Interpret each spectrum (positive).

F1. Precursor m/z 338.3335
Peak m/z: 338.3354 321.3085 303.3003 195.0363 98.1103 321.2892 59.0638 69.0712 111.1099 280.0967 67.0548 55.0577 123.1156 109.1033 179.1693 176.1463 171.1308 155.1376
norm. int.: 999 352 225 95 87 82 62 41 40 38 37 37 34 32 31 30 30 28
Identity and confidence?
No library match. No formula scored well. Precursor loses NH3 to 321.3085. Small ions: 67.0548 C5H7+. It comes off at 3.9 min.

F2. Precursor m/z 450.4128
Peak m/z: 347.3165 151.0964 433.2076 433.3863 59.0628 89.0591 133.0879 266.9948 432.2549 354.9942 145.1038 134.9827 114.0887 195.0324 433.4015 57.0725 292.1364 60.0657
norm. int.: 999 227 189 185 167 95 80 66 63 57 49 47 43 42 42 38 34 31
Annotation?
Best ion formula, uncertain: C25H56NO5+. Estimated probability 0.61. It comes off at 3.8 min.
Fragment ions: m/z 151.0964 C6H15O4+; m/z 347.3165 C20H43O4+; m/z 433.3863 C25H53O5+ (loss of NH3)

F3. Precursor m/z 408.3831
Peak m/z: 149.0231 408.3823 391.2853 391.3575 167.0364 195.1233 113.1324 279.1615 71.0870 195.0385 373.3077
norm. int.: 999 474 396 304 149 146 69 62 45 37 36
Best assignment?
Best ion formula, uncertain: C26H50NO2+. Another ion of the same compound would help confirm this. Some main peaks are unassigned, so the spectrum may be mixed. It comes off at 3.8 min.

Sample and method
Organism: Mus musculus
This injection: health: control; material: Retina; genotype: db/m control; method: positive ion mode
Project: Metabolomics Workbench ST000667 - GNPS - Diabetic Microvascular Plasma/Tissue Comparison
